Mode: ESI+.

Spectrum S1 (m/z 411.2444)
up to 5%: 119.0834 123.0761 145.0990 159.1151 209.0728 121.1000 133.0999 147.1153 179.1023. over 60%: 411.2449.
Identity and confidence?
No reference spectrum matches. No confident formula. RT = 346 s

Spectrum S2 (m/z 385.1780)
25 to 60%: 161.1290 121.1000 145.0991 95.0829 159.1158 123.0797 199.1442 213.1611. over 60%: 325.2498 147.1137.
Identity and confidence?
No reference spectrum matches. No confident formula. Low-mass fragments fit 159.1158 C12H15+. RT = 350 s

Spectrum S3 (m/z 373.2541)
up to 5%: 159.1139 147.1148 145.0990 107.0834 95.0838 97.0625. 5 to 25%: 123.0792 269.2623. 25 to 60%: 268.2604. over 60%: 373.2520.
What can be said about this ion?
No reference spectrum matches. No confident formula. RT = 354 s

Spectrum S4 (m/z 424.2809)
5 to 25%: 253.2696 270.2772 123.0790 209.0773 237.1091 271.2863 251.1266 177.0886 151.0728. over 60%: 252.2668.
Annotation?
A weak lead: LPE O-15:1, C20H42NO6P, [M+H]+. RT = 373 s.
Peaks:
  270.2772 C17H36NO+
  252.2668 C17H34N+

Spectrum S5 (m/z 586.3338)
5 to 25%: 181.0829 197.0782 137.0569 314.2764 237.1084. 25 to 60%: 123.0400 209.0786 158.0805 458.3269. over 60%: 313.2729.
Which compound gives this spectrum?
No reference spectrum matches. No confident formula. RT = 377 s

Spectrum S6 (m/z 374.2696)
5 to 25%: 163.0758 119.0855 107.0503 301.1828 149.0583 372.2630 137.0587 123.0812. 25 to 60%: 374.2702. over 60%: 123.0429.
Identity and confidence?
Best ion formula, uncertain: C23H36NO3+. RT = 382 s.
Peaks:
  163.0758 C10H11O2+
  149.0583 C9H9O2+
  137.0587 C8H9O2+
  119.0855 C9H11+

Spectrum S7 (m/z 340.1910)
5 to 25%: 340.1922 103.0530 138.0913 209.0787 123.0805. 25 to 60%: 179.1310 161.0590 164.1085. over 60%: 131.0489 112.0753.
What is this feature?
Best ion formula, uncertain: C21H26NO3+. Likely class: Benzodioxoles. RT = 386 s.
Peaks:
  340.1922 C21H26NO3+ precursor
  179.1310 C11H17NO+•
  161.0590 C10H9O2+
  138.0913 C8H12NO+
  131.0489 C9H7O+
  112.0753 C6H10NO+
  103.0530 C8H7+

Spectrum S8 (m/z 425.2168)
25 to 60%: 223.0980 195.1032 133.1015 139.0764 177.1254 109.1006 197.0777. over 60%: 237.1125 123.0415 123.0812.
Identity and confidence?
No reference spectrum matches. No confident formula. Low-mass fragments fit 133.1015 C10H13+, 109.1006 C8H13+. RT = 402 s

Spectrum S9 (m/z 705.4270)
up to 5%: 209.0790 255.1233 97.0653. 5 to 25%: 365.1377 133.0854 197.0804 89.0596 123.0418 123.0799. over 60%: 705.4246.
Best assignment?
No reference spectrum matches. No confident formula. Low-mass fragments fit 97.0653 C6H9O+, 89.0596 C4H9O2+. RT = 405 s

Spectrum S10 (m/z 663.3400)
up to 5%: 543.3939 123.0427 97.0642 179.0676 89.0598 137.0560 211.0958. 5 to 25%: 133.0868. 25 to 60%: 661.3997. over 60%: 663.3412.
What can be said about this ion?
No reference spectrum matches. No confident formula. Low-mass fragments fit 89.0598 C4H9O2+. RT = 409 s

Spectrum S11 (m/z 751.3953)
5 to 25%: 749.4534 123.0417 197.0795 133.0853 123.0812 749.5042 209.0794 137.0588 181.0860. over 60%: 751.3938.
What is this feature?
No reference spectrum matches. No confident formula. RT = 411 s

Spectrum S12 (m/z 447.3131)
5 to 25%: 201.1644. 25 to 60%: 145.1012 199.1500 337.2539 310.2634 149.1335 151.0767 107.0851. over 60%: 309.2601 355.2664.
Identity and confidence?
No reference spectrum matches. No confident formula. Low-mass fragments fit 145.1012 C11H13+, 107.0851 C8H11+. RT = 416 s

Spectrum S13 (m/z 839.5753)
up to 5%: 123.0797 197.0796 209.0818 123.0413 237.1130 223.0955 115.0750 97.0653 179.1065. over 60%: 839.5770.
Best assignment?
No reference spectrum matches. No confident formula. Low-mass fragments fit 97.0653 C6H9O+. RT = 418 s

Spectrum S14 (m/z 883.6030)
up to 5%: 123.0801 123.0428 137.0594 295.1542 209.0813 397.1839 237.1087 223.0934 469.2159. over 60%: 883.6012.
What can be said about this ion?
Best ion formula, uncertain: C54H84NaO8+. This ion alone may not settle the call. RT = 422 s.
Peaks:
  883.6012 C54H84NaO8+ precursor
  295.1542 C16H23O5+
  237.1087 C11H18NaO4+
  223.0934 C10H16NaO4+
  209.0813 C11H13O4+
  137.0594 C8H9O2+

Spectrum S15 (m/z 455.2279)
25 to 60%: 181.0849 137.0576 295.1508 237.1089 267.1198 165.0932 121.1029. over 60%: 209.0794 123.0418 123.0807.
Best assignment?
Best ion formula, uncertain: C21H36NaO9+. A better scan would help confirm this. RT = 449 s.
Peaks:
  237.1089 C11H18NaO4+
  209.0794 C11H13O4+
  181.0849 C10H13O3+
  137.0576 C6H10NaO2+

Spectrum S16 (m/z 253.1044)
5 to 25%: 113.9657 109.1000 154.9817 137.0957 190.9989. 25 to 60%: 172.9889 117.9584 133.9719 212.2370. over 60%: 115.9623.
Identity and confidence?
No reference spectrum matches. No confident formula. RT = 796 s

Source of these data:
Source: Homo sapiens
Acquired on: maXis
Method: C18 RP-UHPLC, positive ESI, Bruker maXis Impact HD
Material: feces (swab extract)
Extract: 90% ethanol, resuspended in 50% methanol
Title: feeding study
